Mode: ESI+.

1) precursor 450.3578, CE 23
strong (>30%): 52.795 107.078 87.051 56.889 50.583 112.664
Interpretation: Best ion formula, uncertain: C27H48NO4+. Some main peaks are unassigned, so the spectrum may be mixed. Elutes at 18.1 min.

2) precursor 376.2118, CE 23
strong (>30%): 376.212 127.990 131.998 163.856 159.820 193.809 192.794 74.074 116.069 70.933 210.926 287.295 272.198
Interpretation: Best ion formula, uncertain: C21H30NO5+. A better scan would help confirm this. Some main peaks are unassigned, so the spectrum may be mixed. Elutes at 18.2 min.

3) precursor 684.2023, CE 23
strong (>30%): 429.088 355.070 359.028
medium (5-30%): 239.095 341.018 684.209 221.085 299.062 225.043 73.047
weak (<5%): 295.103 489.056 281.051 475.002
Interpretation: Likely siloxane background ion. Elutes at 18.2 min.

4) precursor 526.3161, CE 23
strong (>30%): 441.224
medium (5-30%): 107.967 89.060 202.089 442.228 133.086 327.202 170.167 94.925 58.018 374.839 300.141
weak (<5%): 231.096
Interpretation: Unknown. Elutes at 18.2 min.

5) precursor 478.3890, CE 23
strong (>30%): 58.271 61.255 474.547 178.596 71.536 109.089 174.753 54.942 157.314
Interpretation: Best ion formula, uncertain: C29H52NO4+. Some main peaks are unassigned, so the spectrum may be mixed. The spectrum may be mixed. Elutes at 18.2 min.

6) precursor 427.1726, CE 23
strong (>30%): 427.173 [C22H28NaO7+ (precursor)]
weak (<5%): 155.143 [C10H19O+] 81.070 [C6H9+] 202.066 228.969 71.086 [C5H11+] 292.720 72.965 57.070 [C4H9+]
Interpretation: Best ion formula, uncertain: C22H28NaO7+. Another ion of the same compound would help confirm this. Elutes at 18.2 min.

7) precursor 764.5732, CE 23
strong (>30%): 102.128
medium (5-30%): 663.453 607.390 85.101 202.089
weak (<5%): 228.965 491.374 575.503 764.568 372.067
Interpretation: No confident match or formula. Elutes at 18.2 min.

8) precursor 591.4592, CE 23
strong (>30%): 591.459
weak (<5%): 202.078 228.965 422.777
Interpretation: Best ion formula, uncertain: C34H64NaO6+. A better scan would help confirm this. Elutes at 18.2 min.

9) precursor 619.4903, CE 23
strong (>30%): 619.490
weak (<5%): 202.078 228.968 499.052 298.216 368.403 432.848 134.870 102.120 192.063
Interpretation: Best ion formula, uncertain: C36H68NaO6+. A better scan would help confirm this. Elutes at 18.2 min.

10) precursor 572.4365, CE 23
strong (>30%): 202.078 89.060 [C4H9O2+] 133.086 [C6H13O3+] 555.410 [C28H59O10+ (loss of NH3)] 177.113 [C8H17O4+] 273.242 [C16H33O3+] 572.437 [C28H62NO10+ (precursor)]
medium (5-30%): 229.217 [C14H29O2+] 85.102 [C6H13+] 71.086 [C5H11+] 513.237 209.256 96.071 481.294 508.103 477.182 188.776 91.908
Interpretation: Ion formula C28H62NO10+; adduct and structure open. Class: Organooxygen compounds. Elutes at 18.2 min.

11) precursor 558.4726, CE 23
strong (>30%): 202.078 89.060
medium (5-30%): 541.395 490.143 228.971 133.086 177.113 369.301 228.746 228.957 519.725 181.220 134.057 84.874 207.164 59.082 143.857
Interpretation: Ion formula C32H64NO6+; adduct and structure open. A better scan would help confirm this. Elutes at 18.2 min.

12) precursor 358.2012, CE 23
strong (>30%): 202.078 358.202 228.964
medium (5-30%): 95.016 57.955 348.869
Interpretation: Best ion formula, uncertain: C21H28NO4+. A better scan would help confirm this. Elutes at 18.2 min.

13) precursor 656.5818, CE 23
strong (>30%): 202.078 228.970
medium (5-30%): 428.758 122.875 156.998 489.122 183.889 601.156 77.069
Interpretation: Best ion formula, uncertain: C39H78NO6+. Some main peaks are unassigned, so the spectrum may be mixed. Elutes at 18.2 min.

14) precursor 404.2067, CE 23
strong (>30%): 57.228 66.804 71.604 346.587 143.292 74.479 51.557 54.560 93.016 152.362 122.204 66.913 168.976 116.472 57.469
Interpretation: Best ion formula, uncertain: C22H30NO6+. A better scan would help confirm this. Some main peaks are unassigned, so the spectrum may be mixed. Elutes at 18.3 min.

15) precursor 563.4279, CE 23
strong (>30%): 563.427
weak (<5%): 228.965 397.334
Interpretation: Best ion formula, uncertain: C32H60NaO6+. A better scan would help confirm this. Elutes at 18.3 min.

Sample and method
Species: Homo sapiens
MS platform: Thermo Orbitrap Exploris 240
Sample metadata: strain: HFF-hTERT fibroblasts; material: cultured fibroblast cells; treatment: HCMV infection (TB40/E-GFP); time: 48 hours post infection; sample source: Primary human fibroblast cells (HFF)
Dataset: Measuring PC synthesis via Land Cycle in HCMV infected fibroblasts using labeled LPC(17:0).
